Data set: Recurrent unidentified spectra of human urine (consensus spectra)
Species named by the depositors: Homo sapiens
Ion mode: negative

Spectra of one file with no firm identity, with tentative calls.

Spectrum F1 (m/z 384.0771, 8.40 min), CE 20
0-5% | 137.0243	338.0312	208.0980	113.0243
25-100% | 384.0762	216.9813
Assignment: Tentative formulas, best first: C16H18NO8S-, score 0.54; C19H15ClN3O4-, score 0.27. Top candidate: [M-H]- of C16H19NO8S. Assuming C16H18NO8S-: assigned ions: 216.9813 C7H5O6S-, 137.0243 C7H5O3-.

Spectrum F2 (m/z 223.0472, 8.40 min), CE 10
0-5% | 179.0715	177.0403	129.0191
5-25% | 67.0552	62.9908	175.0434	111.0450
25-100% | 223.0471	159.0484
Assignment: Tentative formulas, best first: C8H15O3S2-, score 0.68. Assuming C8H15O3S2-: main product ions: 177.0403 C7H13OS2-, 175.0434 C7H11O3S-, 159.0484 C7H11O2S-, 111.0450 C6H7O2-, 67.0552 C5H7-, 62.9908 CH3OS-. Losses from the precursor: CH4S to 175.0434.

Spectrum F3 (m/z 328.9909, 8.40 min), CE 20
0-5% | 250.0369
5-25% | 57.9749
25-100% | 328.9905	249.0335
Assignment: Tentative formulas, best first: C11H9N2O6S2-, score 0.59. Top candidate: [M-H]- of C11H10N2O6S2. Assuming C11H9N2O6S2-: main product ions: 249.0335 C11H9N2O3S-, 57.9749 CNS-. Losses from the precursor: SO3 to 249.0335.

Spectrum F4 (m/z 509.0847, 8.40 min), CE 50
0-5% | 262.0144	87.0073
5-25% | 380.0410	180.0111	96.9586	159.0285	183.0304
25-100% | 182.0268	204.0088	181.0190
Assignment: C19H22N2NaO11S-; most likely C19H24N2O11S as [M+Na-2H]-. No structure assigned. Another ion of the same compound would help confirm this.
Peak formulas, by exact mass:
181.0190 C5H9O5S-
380.0410 C14H15NNaO8S- (loss of C5H7NO3)

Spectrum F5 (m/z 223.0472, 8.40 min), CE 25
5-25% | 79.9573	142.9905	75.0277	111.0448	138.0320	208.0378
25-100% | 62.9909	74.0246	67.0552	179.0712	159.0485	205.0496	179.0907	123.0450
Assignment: Small ions: 74.0246 C2H4NO2-, 67.0552 C5H7-. Commonly read as 74.0246 (glycinate), though other structures fit.

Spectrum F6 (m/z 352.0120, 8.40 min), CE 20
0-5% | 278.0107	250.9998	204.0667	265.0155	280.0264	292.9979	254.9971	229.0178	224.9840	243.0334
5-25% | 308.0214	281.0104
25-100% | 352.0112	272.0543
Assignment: Losses from the precursor: CO2 to 308.0214, SO3 to 272.0543.

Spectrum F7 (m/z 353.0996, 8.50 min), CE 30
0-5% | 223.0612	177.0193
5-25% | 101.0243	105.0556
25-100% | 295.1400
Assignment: Small ions: 105.0556 C4H9O3-, 101.0243 C4H5O3-.

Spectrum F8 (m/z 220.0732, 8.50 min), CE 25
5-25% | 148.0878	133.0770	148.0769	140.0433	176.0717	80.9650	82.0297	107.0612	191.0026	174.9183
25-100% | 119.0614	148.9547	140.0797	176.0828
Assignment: C10H10N3O3-; most likely C10H11N3O3 as [M-H]-. No structure assigned.
Peak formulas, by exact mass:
82.0297 C4H4NO- (loss of C6H6N2O2)
107.0612 C6H7N2- (loss of C4H3NO3)
119.0614 C7H7N2- (loss of C3H3NO3)
133.0770 C8H9N2- (loss of C2HNO3)
148.0769 C9H10NO- (loss of CN2O2)
148.0878 C8H10N3- (loss of C2O3)
176.0828 C9H10N3O- (loss of CO2)

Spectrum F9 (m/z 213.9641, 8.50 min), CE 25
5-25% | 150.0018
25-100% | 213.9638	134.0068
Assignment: Tentatively 2-Benzothiazolesulfonic acid, O=S(=O)(O)c1nc2ccccc2s1 (C7H5NO3S2, [M-H]-).
Peak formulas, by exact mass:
134.0068 C7H4NS- (loss of SO3)
150.0018 C7H4NOS- (loss of O2S)
213.9638 precursor
Possible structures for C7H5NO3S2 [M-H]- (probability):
2-Benzothiazolesulfonic acid, O=S(=O)(O)c1nc2ccccc2s1: 0.63
none of these: 0.37

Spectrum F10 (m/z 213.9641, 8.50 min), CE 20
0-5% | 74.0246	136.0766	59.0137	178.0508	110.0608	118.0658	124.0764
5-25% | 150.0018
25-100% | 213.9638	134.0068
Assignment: [M-H]- of C7H5NO3S2; a weak lead is 2-Benzothiazolesulfonic acid, O=S(=O)(O)c1nc2ccccc2s1 or something close to it.
Peak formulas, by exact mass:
134.0068 C7H4NS- (loss of SO3)
150.0018 C7H4NOS- (loss of O2S)
213.9638 precursor
Possible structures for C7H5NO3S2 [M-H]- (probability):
2-Benzothiazolesulfonic acid, O=S(=O)(O)c1nc2ccccc2s1: 0.41
none of these: 0.59

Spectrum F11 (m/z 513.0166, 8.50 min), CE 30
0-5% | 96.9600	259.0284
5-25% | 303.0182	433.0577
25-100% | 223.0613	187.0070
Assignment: Tentative formulas, best first: C20H17O12S2-, score 0.21.

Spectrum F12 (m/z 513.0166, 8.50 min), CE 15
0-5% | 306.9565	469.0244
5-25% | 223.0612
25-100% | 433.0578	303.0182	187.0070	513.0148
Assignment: Tentative formulas, best first: C23H15O10P2-, score 0.20. Losses from the precursor: SO3 to 433.0578.

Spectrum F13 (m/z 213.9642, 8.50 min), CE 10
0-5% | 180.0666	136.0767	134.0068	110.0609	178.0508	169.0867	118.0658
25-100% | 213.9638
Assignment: Composition C7H4NO3S2-; not identified further. A better scan would help confirm this.

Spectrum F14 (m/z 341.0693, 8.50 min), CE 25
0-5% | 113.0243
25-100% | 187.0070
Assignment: Tentative formulas, best first: C14H12F3N4OS-, score 0.31.

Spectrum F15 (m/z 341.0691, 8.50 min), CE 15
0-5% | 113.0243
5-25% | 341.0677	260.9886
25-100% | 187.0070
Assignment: Tentative formulas, best first: C14H12F3N4OS-, score 0.31.

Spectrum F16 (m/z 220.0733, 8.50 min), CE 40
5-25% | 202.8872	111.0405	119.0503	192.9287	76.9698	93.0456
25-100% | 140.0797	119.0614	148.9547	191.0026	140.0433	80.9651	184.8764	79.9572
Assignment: Best ion formula, uncertain: C10H10N3O3-. Much of the strong signal is not assigned to this ion.

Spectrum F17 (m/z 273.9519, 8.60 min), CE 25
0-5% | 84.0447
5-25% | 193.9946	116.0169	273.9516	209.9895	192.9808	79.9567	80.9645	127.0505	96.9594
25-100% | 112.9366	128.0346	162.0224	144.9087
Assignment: Losses from the precursor: SO3 to 193.9946, C5H7NO3 to 144.9087.

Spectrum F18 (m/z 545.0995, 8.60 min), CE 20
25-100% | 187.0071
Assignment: Tentative formulas, best first: C22H25O14S-, score 0.51. Top candidate: [M-H]- of C22H26O14S.

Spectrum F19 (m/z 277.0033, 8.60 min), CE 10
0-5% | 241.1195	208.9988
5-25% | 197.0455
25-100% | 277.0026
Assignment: Best ion formula, uncertain: C9H9O8S-.
Peak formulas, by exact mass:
197.0455 C9H9O5- (loss of SO3)
277.0026 precursor

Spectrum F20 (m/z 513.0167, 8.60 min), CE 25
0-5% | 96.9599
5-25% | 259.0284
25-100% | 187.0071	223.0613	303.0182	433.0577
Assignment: Tentative formulas, best first: C20H17O12S2-, score 0.24. Losses from the precursor: SO3 to 433.0577.

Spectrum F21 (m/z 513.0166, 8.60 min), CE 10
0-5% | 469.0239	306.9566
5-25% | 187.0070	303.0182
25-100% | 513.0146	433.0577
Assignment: Tentative formulas, best first: C23H15O10P2-, score 0.19; C20H17O12S2-, score 0.10. Losses from the precursor: SO3 to 433.0577.

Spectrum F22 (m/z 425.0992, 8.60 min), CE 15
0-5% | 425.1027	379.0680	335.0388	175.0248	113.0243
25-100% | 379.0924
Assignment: Tentative formulas, best first: C14H22N2O11P-, score 0.08. Losses from the precursor: CH2O2 to 379.0924.

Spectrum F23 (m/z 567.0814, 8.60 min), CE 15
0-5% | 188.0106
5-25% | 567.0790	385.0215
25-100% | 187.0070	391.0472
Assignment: Tentative formulas, best first: C24H23O14S-, score 0.09. Losses from the precursor: C6H8O6 to 391.0472.

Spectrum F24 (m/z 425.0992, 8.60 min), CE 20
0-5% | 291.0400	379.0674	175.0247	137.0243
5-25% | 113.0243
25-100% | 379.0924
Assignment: Tentative formulas, best first: C13H21N4O10S-, score 0.15. Losses from the precursor: CH2O2 to 379.0924. Small ions: 113.0243 C5H5O3-.

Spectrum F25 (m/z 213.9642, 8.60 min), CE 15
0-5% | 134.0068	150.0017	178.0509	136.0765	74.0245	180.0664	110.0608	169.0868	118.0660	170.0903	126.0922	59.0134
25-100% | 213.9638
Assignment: Composition C7H4NO3S2-; not identified further. A better scan would help confirm this.

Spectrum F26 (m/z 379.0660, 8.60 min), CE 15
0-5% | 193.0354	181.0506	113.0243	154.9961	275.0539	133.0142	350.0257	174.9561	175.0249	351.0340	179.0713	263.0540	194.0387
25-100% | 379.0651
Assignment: Losses from the precursor: C2H4 to 351.0340. Small ions: 113.0243 C5H5O3-. Commonly read as 113.0243 (hexuronic acid or hexose fragment), though other structures fit.

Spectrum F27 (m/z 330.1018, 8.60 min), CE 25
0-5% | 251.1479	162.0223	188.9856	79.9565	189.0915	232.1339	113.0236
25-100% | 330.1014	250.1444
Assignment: Best ion formula, uncertain: C14H20NO6S-.
Peak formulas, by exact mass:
162.0223 C5H8NO3S- (loss of C9H12O3)
188.9856 C6H5O5S- (loss of C8H15NO)
189.0915 C12H13O2- (loss of C2H7NO4S)
232.1339 C14H18NO2- (loss of H2O4S)
250.1444 C14H20NO3- (loss of SO3)
330.1014 precursor

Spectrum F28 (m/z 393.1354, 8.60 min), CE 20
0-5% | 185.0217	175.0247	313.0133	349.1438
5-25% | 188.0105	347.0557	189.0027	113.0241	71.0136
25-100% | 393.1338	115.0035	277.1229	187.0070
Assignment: Tentative formulas, best first: C15H25N2O8S-, score 0.19. Small ions: 115.0035 C4H3O4-, 113.0241 C5H5O3-, 71.0136 C3H3O2-.

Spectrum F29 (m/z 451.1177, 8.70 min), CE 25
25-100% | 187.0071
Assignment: Tentative formulas, best first: C20H23N2O8S-, score 0.09.
